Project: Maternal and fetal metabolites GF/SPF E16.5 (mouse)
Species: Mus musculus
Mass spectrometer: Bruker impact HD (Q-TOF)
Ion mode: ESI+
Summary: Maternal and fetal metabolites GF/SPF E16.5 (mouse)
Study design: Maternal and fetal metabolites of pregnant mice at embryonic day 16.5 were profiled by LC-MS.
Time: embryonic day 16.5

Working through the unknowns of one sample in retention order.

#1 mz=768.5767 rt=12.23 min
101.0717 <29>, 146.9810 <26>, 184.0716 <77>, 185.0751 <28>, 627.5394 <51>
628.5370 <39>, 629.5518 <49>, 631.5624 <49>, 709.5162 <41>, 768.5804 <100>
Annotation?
Formula: undetermined. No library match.

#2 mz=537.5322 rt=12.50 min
281.2963 <19> = C18H37N2+, 282.2781 <100> = C18H36NO+, 283.2818 <21>, 299.3027 <24> = C18H39N2O+, 300.3073 <3>
310.3087 <4>, 537.5338 <71> = C34H69N2O2+ (precursor)
What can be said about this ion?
[M+H]+ of C34H68N2O2; a weak lead is N-[2-(hexadecanoylamino)ethyl]hexadecanamide, CCCCCCCCCCCCCCCC(=O)NCCNC(=O)CCCCCCCCCCCCCCC or something close to it. Class: Fatty Acyls.
Structure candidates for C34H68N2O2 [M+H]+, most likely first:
- N-[2-(hexadecanoylamino)ethyl]hexadecanamide, CCCCCCCCCCCCCCCC(=O)NCCNC(=O)CCCCCCCCCCCCCCC, p=68%
- none of these, p=32%

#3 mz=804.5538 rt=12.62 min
124.9985 <5> = C2H6O4P+, 146.9805 <22>, 184.0720 <100> = C5H15NO4P+, 185.0748 <5>, 601.5184 <4>
623.4971 <11>, 625.5167 <7>, 747.4922 <4> = C43H72O8P+, 749.5088 <10> = C43H74O8P+, 804.5509 <15> = C46H79NO8P+ (precursor)
Which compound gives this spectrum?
Likely the lipid PC 38:7 (C46H78NO8P, [M+H]+). A better scan would help confirm this.

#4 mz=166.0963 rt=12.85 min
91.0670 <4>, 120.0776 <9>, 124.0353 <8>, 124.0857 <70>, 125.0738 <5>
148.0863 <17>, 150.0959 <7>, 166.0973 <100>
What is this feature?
Neutral losses: H2O to 148.0863, C2H2O to 124.0857. Ranked ion formulas (unconfirmed): C8H12N3O+ (49% of fragment height). Top candidate: [M+H]+ of C8H11N3O. Assuming C8H12N3O+: fragments: 148.0863 C8H10N3+, 124.0857 C6H10N3+. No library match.

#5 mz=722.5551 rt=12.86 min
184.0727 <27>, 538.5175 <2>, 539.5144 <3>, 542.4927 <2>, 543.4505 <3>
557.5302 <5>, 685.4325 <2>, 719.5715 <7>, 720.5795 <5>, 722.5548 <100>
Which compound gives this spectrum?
Formula: undetermined. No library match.

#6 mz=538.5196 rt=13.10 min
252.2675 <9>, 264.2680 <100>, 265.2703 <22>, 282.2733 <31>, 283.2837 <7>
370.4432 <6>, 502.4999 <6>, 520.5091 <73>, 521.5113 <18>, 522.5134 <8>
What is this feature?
Neutral losses: H2O to 520.5091. Formula: undetermined. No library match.

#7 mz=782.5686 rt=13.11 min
146.9807 <9>, 184.0721 <100> = C5H15NO4P+, 185.0755 <5>, 577.5183 <3>, 723.4903 <4> = C41H72O8P+
724.4963 <3>, 780.5504 <8>, 782.5597 <16> = C44H81NO8P+ (precursor)
What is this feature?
Ion formula probably C44H81NO8P+. Class: Glycerophospholipids.

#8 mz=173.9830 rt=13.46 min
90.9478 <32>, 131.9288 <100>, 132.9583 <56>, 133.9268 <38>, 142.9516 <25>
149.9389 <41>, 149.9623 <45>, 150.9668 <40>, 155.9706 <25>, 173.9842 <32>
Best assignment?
Likely inorganic or metal-containing ion.

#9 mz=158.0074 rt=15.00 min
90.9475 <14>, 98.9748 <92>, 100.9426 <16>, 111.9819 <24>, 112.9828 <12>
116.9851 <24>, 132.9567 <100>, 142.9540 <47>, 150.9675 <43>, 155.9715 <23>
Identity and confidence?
Likely inorganic or metal-containing ion.
